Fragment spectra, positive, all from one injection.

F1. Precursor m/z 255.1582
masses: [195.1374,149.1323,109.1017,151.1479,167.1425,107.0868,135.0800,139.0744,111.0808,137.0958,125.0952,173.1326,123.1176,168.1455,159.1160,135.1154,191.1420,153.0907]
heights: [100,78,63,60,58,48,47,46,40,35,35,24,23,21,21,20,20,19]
assignment: ["C12H19O2+ (loss of C2H4O2)","C11H17+","C8H13+","C11H19+","C11H19O+ (loss of C3H4O3)","C8H11+","C9H11O+","C8H11O2+","C7H11O+","C9H13O+","C8H13O+","C13H17+ (loss of CH6O4)","C9H15+",null,"C12H15+ (loss of C2H8O4)",null,"C13H19O+ (loss of CH2O2 + H2O)","C9H13O2+"]
Annotation: Ion C14H23O4+, likely [M+H]+ of C14H22O4; structure open. Confidence 0.87. Eluted at 287 s.

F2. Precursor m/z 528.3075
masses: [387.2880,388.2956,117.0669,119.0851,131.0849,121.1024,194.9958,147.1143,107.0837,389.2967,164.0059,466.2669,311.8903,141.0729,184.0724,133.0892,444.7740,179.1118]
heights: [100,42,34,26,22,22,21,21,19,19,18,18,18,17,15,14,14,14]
assignment: ["C25H39O3+","C21H43NO3P+",null,"C9H11+","C10H11+","C9H13+",null,null,null,null,null,null,null,null,null,null,null,null]
Annotation: Ion formula probably C27H47NO7P+. Likely class: Glycerophospholipids. Confidence 0.90. Eluted at 402 s.

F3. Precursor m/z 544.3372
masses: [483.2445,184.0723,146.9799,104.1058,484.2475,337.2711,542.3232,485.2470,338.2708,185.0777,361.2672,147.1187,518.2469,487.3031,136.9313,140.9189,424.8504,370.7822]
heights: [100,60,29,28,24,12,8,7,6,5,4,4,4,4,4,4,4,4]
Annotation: Ion C28H51NO7P+, likely [M+H]+ of C28H50NO7P; structure open. Eluted at 393 s.

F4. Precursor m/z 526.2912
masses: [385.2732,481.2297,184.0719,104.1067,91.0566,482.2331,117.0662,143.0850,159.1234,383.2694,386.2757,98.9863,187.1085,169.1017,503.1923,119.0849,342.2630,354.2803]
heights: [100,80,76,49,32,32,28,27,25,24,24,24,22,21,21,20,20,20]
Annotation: Ion formula probably C27H45NO7P+. Eluted at 397 s.

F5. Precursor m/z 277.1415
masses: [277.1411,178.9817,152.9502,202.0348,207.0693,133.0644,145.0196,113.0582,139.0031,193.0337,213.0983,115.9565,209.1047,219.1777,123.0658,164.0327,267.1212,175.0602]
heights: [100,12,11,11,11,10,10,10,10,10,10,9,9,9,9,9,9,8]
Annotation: Ion formula C14H22NaO4+; adduct and structure open. This ion alone may not settle the call. Eluted at 288 s.

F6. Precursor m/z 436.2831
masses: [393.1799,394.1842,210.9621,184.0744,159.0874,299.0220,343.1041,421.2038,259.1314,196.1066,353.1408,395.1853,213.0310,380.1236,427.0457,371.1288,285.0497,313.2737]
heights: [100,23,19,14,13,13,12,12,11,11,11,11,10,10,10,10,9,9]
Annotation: Ion formula probably C21H43NO6P+. This ion alone may not settle the call. Much of the strong signal is not assigned to this ion. Eluted at 405 s.

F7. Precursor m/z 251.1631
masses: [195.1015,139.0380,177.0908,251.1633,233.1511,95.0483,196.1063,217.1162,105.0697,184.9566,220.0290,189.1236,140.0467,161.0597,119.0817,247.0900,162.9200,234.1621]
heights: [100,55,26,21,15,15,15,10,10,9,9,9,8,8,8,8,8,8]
assignment: ["C11H15O3+ (loss of C4H8)","C7H7O3+","C11H13O2+ (loss of C4H10O)","C15H23O3+ precursor",null,"C6H7O+",null,null,"C8H9+",null,null,null,null,null,null,null,null,null]
Annotation: Ion C15H23O3+, likely [M+H]+ of C15H22O3; structure open. Confidence 0.74. Eluted at 360 s.

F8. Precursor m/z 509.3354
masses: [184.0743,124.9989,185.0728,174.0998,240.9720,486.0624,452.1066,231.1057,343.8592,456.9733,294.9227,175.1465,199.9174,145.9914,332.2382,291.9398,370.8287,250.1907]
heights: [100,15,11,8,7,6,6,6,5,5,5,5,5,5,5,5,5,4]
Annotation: Ion formula probably C24H50N2O7P+. Confidence 0.56. Eluted at 371 s.
Structure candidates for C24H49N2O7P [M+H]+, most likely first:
- CCCCCCCCCCCCCCCC(=O)NC(COP(=O)([O-])OCC[N+](C)(C)C)C(=O)O: 0.30
- other: 0.70

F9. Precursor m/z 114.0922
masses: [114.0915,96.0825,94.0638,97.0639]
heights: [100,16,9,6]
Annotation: Ion formula C6H12NO+; adduct and structure open. Eluted at 169 s.

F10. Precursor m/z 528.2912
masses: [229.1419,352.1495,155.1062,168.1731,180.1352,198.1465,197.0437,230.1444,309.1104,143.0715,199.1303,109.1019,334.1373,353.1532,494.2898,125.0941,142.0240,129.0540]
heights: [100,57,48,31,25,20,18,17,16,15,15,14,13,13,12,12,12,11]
assignment: ["C12H21O4+","C14H27NO7P+","C9H15O2+",null,null,null,"C9H9O5+",null,"C12H22O7P+","C7H11O3+",null,"C8H13+",null,null,null,null,null,"C6H9O3+"]
Annotation: Ion formula probably C23H47NO10P+. Confidence 0.65. Eluted at 380 s.

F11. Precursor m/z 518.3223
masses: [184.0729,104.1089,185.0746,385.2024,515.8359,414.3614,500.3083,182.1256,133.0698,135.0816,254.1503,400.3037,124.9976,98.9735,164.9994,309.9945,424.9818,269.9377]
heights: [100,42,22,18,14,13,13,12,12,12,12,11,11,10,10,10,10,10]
assignment: [null,null,null,null,null,"C24H48NO4+",null,null,null,"C9H11O+","C10H25NO4P+",null,null,null,null,null,null,null]
Annotation: Tentatively the lipid LPC 18:3 (C26H48NO7P, [M+H]+). Confidence 0.58. Eluted at 368 s.

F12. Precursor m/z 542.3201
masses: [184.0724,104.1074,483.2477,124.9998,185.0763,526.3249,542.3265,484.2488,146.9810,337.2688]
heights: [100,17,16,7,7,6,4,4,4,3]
assignment: [null,"C5H14NO+","C23H41NaO7P+ (loss of C3H9N)",null,null,null,"C26H50NNaO7P+ precursor",null,null,null]
Annotation: Ion formula probably C26H50NNaO7P+. Likely class: Glycerophospholipids. Confidence 0.87. Eluted at 396 s.

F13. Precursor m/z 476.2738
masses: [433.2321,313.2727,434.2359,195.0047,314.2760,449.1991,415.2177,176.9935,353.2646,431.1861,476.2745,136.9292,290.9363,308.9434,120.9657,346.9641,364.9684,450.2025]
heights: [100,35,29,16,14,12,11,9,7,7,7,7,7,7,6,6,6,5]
assignment: ["C19H39NaO7P+ (loss of C2H5N)","C19H37O3+",null,null,null,null,null,null,"C19H38NaO4+",null,"C21H44NNaO7P+ precursor",null,null,null,null,null,null,null]
Annotation: Likely the lipid LPE 16:0 (C21H44NO7P, [M+Na]+). Confidence 0.90. Eluted at 404 s.

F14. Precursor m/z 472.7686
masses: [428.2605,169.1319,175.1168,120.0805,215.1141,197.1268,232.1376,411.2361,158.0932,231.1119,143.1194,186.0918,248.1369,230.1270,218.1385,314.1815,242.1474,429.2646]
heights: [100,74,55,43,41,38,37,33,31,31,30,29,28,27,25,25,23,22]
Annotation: Small ions: 120.0805 C8H10N+. No formula scored well. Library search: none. Eluted at 185 s.

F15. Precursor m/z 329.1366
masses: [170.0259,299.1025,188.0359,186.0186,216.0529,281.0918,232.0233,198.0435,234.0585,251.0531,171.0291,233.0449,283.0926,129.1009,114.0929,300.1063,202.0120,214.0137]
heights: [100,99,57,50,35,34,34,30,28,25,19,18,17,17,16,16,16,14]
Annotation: No formula scored well. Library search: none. Eluted at 172 s.

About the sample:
Source: Homo sapiens
Acquired on: maXis
Study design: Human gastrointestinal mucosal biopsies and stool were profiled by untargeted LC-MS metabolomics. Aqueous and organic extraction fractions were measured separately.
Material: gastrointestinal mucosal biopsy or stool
Method: organic extract, maXis
Data set: Human dataset
